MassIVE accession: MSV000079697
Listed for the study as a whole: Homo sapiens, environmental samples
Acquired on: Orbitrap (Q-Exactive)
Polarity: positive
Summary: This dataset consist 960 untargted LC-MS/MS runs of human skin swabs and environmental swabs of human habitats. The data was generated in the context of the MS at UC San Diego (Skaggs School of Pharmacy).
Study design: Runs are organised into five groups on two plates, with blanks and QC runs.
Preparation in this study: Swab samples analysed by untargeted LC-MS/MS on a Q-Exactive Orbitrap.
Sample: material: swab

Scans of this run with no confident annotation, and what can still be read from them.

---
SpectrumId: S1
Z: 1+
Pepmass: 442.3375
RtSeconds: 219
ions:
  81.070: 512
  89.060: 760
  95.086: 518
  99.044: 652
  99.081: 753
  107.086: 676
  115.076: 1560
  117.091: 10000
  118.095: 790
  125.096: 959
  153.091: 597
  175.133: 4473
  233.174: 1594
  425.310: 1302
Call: Neutral losses: NH3 to 425.310. Fragment formulas: 233.174 C12H25O4+, 175.133 C9H19O3+, 117.091 C6H13O2+. [M+NH4]+ of C21H44O8; probably PPG (7), CC(O)COC(C)COC(C)COC(C)COC(C)COC(C)COC(C)CO or a near isomer. Confidence 0.81.
Ranked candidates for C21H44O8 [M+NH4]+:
  PPG (7), CC(O)COC(C)COC(C)COC(C)COC(C)COC(C)COC(C)CO 44%
  OCCCOCCCOCCCOCCCOCCCOCCCOCCCO 10%
  CC(O)COCC(C)OCC(C)OCC(C)OCC(C)OCC(C)OCC(C)O 7%
  other 39%

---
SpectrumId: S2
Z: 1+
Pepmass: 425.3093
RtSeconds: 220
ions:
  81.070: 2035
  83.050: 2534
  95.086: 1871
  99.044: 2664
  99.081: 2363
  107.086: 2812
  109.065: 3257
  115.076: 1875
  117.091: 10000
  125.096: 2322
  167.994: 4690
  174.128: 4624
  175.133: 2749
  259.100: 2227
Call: Fragments: 117.091 C6H13O2+, 109.065 C7H9O+, 107.086 C8H11+. [M+H]+ of C21H44O8; probably PPG (7), CC(O)COC(C)COC(C)COC(C)COC(C)COC(C)COC(C)CO or a near isomer. Likely class: Organooxygen compounds. Confidence 0.74.
Ranked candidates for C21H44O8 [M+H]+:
  PPG (7), CC(O)COC(C)COC(C)COC(C)COC(C)COC(C)COC(C)CO 32%
  OCCCOCCCOCCCOCCCOCCCOCCCOCCCO 5%
  CC(O)COCC(C)OCC(C)OCC(C)OCC(C)OCC(C)OCC(C)O 4%
  other 59%

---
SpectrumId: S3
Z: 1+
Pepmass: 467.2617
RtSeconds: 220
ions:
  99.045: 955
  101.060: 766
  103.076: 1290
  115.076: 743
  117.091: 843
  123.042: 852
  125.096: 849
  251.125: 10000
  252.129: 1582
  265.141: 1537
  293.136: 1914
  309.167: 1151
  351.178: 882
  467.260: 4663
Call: Fragments with one fitting formula: 125.096 C8H13O+, 117.091 C6H13O2+, 103.076 C5H11O2+, 101.060 C5H9O2+, 99.045 C5H7O2+. Formula candidates: C23H40NaO8+ (score 0.29, explains 94%).

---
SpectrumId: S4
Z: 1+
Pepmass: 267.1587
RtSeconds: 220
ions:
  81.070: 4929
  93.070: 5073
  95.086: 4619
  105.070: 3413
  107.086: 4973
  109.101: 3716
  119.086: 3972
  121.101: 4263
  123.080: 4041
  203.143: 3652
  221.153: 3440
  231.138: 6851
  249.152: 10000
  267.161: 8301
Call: Neutral losses: 2 H2O to 231.138, CH2O2 to 221.153, CH2O2 + H2O to 203.143, C6H10O4 to 121.101. Fragments with one fitting formula: 121.101 C9H13+, 107.086 C8H11+, 95.086 C7H11+, 93.070 C7H9+, 81.070 C6H9+.

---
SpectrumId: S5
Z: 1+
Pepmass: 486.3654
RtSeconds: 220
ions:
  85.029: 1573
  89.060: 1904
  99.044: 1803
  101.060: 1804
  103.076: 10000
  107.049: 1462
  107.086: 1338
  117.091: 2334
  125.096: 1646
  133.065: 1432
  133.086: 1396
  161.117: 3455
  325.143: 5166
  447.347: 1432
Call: Likely formula C23H48O9 ([M+NH4]+, ion C23H52NO9+). This scan alone may not settle the call. Confidence 0.75.

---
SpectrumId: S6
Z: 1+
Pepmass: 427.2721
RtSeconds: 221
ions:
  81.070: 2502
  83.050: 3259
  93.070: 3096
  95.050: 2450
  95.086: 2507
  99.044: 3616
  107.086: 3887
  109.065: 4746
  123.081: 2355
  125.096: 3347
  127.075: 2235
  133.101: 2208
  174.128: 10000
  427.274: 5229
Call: Fragments with one fitting formula: 174.128 C12H16N+, 125.096 C8H13O+, 109.065 C7H9O+, 107.086 C8H11+, 99.044 C5H7O2+.

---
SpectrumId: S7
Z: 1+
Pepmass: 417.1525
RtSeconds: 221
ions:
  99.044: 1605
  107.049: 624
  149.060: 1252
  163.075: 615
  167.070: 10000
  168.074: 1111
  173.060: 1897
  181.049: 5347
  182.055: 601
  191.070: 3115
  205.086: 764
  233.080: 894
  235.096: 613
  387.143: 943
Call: Ion formula probably C22H25O8+. This scan alone may not settle the call. Confidence 0.79.

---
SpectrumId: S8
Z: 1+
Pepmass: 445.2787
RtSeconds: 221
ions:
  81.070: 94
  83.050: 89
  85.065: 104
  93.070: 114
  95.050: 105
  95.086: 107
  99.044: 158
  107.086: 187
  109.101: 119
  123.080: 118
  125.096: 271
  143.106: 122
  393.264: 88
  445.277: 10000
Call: Formula candidates: C23H41O8+ (score 0.81, explains 96%). If right, neutral C23H40O8, [M+H]+. Under C23H41O8+: main product ions: 125.096 C8H13O+, 107.086 C8H11+. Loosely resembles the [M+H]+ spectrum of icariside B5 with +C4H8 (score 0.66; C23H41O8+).
